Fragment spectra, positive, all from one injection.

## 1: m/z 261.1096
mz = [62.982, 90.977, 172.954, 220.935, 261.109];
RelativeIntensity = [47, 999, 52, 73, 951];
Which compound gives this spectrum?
Reads as inorganic or metal-containing ion. RT 3.2 min.

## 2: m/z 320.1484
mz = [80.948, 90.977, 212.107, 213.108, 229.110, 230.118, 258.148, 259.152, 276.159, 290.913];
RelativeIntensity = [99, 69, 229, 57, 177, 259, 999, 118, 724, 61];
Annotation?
Best ion formula, uncertain: C17H22NO5+. RT 3.2 min.
Annotated peaks: m/z 276.159 C16H22NO3+ | m/z 258.148 C16H20NO2+ | m/z 230.118 C14H16NO2+ | m/z 229.110 C14H15NO2+• | m/z 212.107 C14H14NO+

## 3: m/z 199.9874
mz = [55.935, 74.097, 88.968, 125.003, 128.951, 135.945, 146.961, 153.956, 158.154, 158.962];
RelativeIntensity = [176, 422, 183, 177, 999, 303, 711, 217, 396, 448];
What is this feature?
Likely iron adduct ion: FeC5H8N2O3+. RT 3.2 min.

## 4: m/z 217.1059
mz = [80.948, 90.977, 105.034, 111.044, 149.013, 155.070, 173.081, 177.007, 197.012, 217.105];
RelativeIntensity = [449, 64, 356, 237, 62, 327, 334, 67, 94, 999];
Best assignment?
Best ion formula, uncertain: C10H17O5+. This spectrum alone may not be enough to confirm it. RT 3.2 min.
Annotated peaks: m/z 217.105 C10H17O5+ precursor | m/z 173.081 C8H13O4+ | m/z 155.070 C8H11O3+ | m/z 111.044 C6H7O2+ | m/z 105.034 C7H5O+
Candidates, with the chance of each: 12% Lactone G (AA-DEG), O=C1CCCCC(=O)OCCOCCO1 as [M+H]+ | 11% bis(2-hydroxyethyl) hexanedioate, O=C(CCCCC(=O)OCCO)OCCO as [M+H-H2O]+ | 5% 6-[2-(2-hydroxyethoxy)ethoxy]-6-oxohexanoic acid, O=C(O)CCCCC(=O)OCCOCCO as [M+H-H2O]+ | 72% other

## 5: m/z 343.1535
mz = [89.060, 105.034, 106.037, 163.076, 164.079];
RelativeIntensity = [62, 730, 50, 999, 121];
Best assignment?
[M+H]+ of C20H22O5; best candidate, uncertain: Di(propylene glycol) dibenzoate, CC(COCC(C)OC(=O)c1ccccc1)OC(=O)c1ccccc1. Class: Benzene and substituted derivatives. RT 3.2 min.
Annotated peaks: m/z 163.076 C10H11O2+ | m/z 105.034 C7H5O+
Candidates for C20H22O5 [M+H]+, with the chance of each: 61% Di(propylene glycol) dibenzoate, CC(COCC(C)OC(=O)c1ccccc1)OC(=O)c1ccccc1 | 11% 2-(2-benzoyloxypropoxy)propyl benzoate, CC(COC(=O)c1ccccc1)OCC(C)OC(=O)c1ccccc1 | 10% 3-(3-benzoyloxypropoxy)propyl benzoate, O=C(OCCCOCCCOC(=O)c1ccccc1)c1ccccc1 | 9% 2-(1-benzoyloxypropan-2-yloxy)propyl benzoate, CC(COC(=O)c1ccccc1)OC(C)COC(=O)c1ccccc1 | 9% other

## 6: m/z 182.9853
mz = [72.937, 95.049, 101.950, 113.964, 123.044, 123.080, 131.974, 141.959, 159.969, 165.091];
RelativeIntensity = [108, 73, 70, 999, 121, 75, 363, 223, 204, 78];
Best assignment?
Likely iron adduct ion: FeC5H7N2O2+. This scan alone may not settle the call. RT 3.2 min.

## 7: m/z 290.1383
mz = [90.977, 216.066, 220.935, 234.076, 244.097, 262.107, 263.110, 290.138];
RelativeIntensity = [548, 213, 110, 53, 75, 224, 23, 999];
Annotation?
C16H20NO4+; most likely C16H19NO4 as [M+H]+. No structure assigned. RT 3.3 min.

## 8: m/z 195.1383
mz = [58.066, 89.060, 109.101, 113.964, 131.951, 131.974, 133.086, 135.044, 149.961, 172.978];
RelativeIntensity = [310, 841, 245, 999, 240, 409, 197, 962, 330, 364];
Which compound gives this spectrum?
C12H19O2+; most likely C12H18O2 as [M+H]+. No structure assigned. Some main peaks are unassigned, so the spectrum may be mixed. RT 3.3 min.

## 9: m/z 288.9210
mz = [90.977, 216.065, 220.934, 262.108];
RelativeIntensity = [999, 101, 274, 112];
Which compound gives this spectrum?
Reads as inorganic or metal-containing ion. RT 3.3 min.

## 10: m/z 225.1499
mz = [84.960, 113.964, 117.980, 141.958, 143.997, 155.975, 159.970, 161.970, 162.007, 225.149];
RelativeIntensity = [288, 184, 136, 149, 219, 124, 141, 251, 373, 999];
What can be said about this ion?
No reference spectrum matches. Formula: undetermined. RT 3.3 min.

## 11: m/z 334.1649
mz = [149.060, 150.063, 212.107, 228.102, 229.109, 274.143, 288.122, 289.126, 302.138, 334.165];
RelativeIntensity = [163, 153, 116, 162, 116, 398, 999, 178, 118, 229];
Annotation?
C18H24NO5+; most likely C18H23NO5 as [M+H]+. No structure assigned. RT 3.3 min.
Annotated peaks: m/z 334.165 C18H24NO5+ precursor | m/z 302.138 C17H20NO4+ | m/z 288.122 C16H18NO4+ | m/z 274.143 C16H20NO3+ | m/z 229.109 C14H15NO2+• | m/z 228.102 C14H14NO2+ | m/z 212.107 C14H14NO+ | m/z 149.060 C9H9O2+

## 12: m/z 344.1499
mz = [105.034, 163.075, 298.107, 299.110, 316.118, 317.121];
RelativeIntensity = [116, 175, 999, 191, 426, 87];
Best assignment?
C19H22NO5+; most likely C19H21NO5 as [M+H]+. No structure assigned. RT 3.3 min.
Annotated peaks: m/z 316.118 C17H18NO5+ | m/z 298.107 C17H16NO4+ | m/z 163.075 C10H11O2+ | m/z 105.034 C7H5O+

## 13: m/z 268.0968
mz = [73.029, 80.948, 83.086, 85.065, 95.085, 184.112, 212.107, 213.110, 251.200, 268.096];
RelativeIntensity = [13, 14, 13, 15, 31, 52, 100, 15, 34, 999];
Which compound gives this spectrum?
The ion is C16H14NO3+. Class: Coumarins and derivatives. RT 3.3 min.
Annotated peaks: m/z 268.096 C16H14NO3+ precursor | m/z 212.107 C14H14NO+ | m/z 184.112 C13H14N+ | m/z 73.029 C3H5O2+
Candidates, with the chance of each: 30% Coumarin 343, O=C(O)c1cc2cc3c4c(c2oc1=O)CCCN4CCC3 as [M+H-H2O]+ | 5% Cc1cc(=O)oc2c1c(=O)n1c3c(cccc23)CCC1 as [M+H]+ | 65% other

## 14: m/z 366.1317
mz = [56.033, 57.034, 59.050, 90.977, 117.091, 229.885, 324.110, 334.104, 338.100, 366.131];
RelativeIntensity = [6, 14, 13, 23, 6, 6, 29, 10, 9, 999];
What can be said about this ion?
Best ion formula, uncertain: C19H21NNaO5+. RT 3.3 min.

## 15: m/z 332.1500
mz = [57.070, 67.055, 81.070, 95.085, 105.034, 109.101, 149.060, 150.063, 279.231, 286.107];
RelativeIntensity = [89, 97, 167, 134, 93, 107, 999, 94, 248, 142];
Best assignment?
The ion is C18H22NO5+. RT 3.4 min.
Annotated peaks: m/z 286.107 C16H16NO4+ | m/z 149.060 C9H9O2+ | m/z 109.101 C8H13+ | m/z 105.034 C7H5O+ | m/z 95.085 C7H11+ | m/z 81.070 C6H9+ | m/z 67.055 C5H7+ | m/z 57.070 C4H9+
Candidates for C18H18O5 [M+NH4]+, with the chance of each: 27% Diethylene glycol dibenzoate, O=C(OCCOCCOC(=O)c1ccccc1)c1ccccc1 | 73% other

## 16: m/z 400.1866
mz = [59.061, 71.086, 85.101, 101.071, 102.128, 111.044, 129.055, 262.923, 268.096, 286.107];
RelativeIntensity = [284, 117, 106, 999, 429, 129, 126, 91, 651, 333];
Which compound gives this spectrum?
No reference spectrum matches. Tentative formulas, best first: C21H26N3O5+ (score 0.62, explains 86%). If right, neutral C21H25N3O5, [M+H]+. Under C21H26N3O5+: fragment formulas: 286.107 C16H16NO4+, 268.096 C16H14NO3+, 129.055 C6H9O3+, 111.044 C6H7O2+, 102.128 C6H16N+, 101.071 C4H9N2O+, 85.101 C6H13+, 71.086 C5H11+, 59.061 C2H7N2+. RT 3.4 min.

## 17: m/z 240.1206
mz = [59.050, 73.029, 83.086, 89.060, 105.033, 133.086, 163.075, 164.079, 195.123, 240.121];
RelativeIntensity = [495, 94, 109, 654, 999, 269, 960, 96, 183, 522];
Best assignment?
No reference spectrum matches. Formula: undetermined. By mass alone: 89.060 C4H9O2+, 83.086 C6H11+, 73.029 C3H5O2+, 59.050 C3H7O+. Commonly read as 89.060 (polyethylene glycol unit), though other structures fit. RT 3.4 min.

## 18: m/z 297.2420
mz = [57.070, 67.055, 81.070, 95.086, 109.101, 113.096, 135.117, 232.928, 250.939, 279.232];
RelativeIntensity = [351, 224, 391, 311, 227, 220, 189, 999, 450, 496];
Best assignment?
The ion is C18H33O3+. RT 3.4 min.
Annotated peaks: m/z 279.232 C18H31O2+ | m/z 135.117 C10H15+ | m/z 113.096 C7H13O+ | m/z 109.101 C8H13+ | m/z 95.086 C7H11+ | m/z 81.070 C6H9+ | m/z 67.055 C5H7+ | m/z 57.070 C4H9+

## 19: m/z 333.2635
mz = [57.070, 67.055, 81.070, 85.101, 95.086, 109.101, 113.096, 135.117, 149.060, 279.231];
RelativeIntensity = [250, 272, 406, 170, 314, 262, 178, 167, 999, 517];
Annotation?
The ion is C18H37O5+. Class: Fatty Acyls. RT 3.4 min.
Annotated peaks: m/z 279.231 C18H31O2+ | m/z 135.117 C10H15+ | m/z 113.096 C7H13O+ | m/z 109.101 C8H13+ | m/z 95.086 C7H11+ | m/z 85.101 C6H13+ | m/z 81.070 C6H9+ | m/z 67.055 C5H7+ | m/z 57.070 C4H9+

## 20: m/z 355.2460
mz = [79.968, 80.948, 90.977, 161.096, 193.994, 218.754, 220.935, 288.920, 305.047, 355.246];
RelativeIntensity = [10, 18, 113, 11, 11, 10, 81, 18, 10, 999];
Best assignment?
The ion is C18H36NaO5+. This ion alone may not settle the call. RT 3.4 min.

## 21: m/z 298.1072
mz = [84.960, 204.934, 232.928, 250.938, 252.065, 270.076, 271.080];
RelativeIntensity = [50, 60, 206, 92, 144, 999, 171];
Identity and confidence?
C17H16NO4+; most likely C17H15NO4 as [M+H]+. No structure assigned. RT 3.4 min.
Annotated peaks: m/z 270.076 C15H12NO4+ | m/z 252.065 C15H10NO3+

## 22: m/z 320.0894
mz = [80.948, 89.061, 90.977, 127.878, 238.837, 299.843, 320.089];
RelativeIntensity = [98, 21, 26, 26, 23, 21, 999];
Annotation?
Best ion formula, uncertain: C17H15NNaO4+. This ion alone may not settle the call. RT 3.4 min.

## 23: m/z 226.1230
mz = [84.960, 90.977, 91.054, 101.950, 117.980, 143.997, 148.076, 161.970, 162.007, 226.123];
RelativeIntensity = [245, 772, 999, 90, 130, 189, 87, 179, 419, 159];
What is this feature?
Best ion formula, uncertain: C15H16NO+. Some main peaks are unassigned, so the spectrum may be mixed. RT 3.4 min.

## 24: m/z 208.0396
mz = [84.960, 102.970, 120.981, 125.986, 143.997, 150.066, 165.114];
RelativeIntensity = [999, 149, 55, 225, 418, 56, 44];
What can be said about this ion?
Likely calcium adduct ion: CaC7H10N3O2+. RT 3.4 min.

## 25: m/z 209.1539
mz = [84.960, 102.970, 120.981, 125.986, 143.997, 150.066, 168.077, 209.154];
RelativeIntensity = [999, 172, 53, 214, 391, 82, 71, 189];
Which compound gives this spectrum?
Best ion formula, uncertain: C13H21O2+. This spectrum alone may not be enough to confirm it. Some main peaks are unassigned, so the spectrum may be mixed. RT 3.5 min.

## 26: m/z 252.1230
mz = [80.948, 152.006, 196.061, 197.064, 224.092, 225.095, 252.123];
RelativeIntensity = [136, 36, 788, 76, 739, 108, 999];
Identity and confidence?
[M+H]+ of C13H17NO4; best candidate, uncertain: CCOC(=O)c1cc(C(=O)OCC)c(C)nc1C. RT 3.5 min.
Annotated peaks: m/z 252.123 C13H18NO4+ precursor | m/z 224.092 C11H14NO4+ | m/z 196.061 C9H10NO4+
Candidates for C13H17NO4 [M+H]+, with the chance of each: 63% CCOC(=O)c1cc(C(=O)OCC)c(C)nc1C | 37% other

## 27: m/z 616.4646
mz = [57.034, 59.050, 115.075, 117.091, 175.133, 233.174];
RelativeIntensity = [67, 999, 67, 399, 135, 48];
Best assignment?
Likely PPG (10), CC(O)COC(C)COC(C)COC(C)COC(C)COC(C)COC(C)COC(C)COC(C)COC(C)CO (C30H62O11, [M+NH4]+). Class: Organooxygen compounds. RT 3.5 min.
Annotated peaks: m/z 233.174 C12H25O4+ | m/z 175.133 C9H19O3+ | m/z 117.091 C6H13O2+ | m/z 115.075 C6H11O2+ | m/z 59.050 C3H7O+ | m/z 57.034 C3H5O+
Candidates for C30H62O11 [M+NH4]+, with the chance of each: 81% PPG (10), CC(O)COC(C)COC(C)COC(C)COC(C)COC(C)COC(C)COC(C)COC(C)COC(C)CO | 6% CC(O)COC(C)COC(C)COC(C)COC(C)COCC(C)OCC(C)OCC(C)OCC(C)OCC(C)O | 13% other

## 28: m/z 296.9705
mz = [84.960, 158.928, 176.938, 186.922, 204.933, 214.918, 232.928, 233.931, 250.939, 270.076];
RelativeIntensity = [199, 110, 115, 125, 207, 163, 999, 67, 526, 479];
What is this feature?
Reads as inorganic or metal-containing ion. RT 3.5 min.

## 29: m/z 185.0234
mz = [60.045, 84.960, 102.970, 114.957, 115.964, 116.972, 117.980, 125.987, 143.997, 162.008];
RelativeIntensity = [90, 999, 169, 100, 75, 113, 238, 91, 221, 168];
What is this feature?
Reads as inorganic or metal-containing ion. RT 3.5 min.

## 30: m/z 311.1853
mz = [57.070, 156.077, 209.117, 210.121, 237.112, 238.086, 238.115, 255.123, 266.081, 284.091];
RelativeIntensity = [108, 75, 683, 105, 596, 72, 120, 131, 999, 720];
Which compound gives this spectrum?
Best ion formula, uncertain: C17H27O5+. This scan alone may not settle the call. Some main peaks are unassigned, so the spectrum may be mixed. RT 3.5 min.

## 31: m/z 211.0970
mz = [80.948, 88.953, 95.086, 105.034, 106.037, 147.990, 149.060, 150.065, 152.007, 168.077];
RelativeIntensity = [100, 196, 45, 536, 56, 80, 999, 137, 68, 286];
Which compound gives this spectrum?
Likely 2-(2-Hydroxyethoxy)ethyl benzoate, O=C(OCCOCCO)c1ccccc1 (C11H14O4, [M+H]+). Class: Benzene and substituted derivatives. RT 3.5 min.
Annotated peaks: m/z 149.060 C9H9O2+ | m/z 105.034 C7H5O+ benzoyl | m/z 95.086 C7H11+
Candidates for C11H14O4 [M+H]+, with the chance of each: 73% 2-(2-Hydroxyethoxy)ethyl benzoate, O=C(OCCOCCO)c1ccccc1 | 27% other

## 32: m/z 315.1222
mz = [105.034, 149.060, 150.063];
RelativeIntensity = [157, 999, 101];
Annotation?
Likely Diethylene glycol dibenzoate, O=C(OCCOCCOC(=O)c1ccccc1)c1ccccc1 (C18H18O5, [M+H]+). RT 3.5 min.
Annotated peaks: m/z 149.060 C9H9O2+ | m/z 105.034 C7H5O+ benzoyl
Candidates for C18H18O5 [M+H]+, with the chance of each: 84% Diethylene glycol dibenzoate, O=C(OCCOCCOC(=O)c1ccccc1)c1ccccc1 | 16% other

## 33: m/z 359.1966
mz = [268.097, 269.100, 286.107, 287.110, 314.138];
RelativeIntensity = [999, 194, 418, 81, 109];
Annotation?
Best ion formula, uncertain: C20H27N2O4+. Some main peaks are unassigned, so the spectrum may be mixed. RT 3.6 min.

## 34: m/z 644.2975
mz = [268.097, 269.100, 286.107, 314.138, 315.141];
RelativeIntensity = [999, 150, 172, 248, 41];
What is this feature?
[2M+NH4]+ of C18H19NO4; best candidate, uncertain: Coumarin 314, CCOC(=O)c1cc2cc3c4c(c2oc1=O)CCCN4CCC3. This ion alone may not settle the call. RT 3.6 min.
Annotated peaks: m/z 314.138 C18H20NO4+ | m/z 286.107 C16H16NO4+ | m/z 268.097 C16H14NO3+

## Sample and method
Sample origin: Homo sapiens
Acquired on: Q Exactive
Extract: ethanol-water (9:1)
Method: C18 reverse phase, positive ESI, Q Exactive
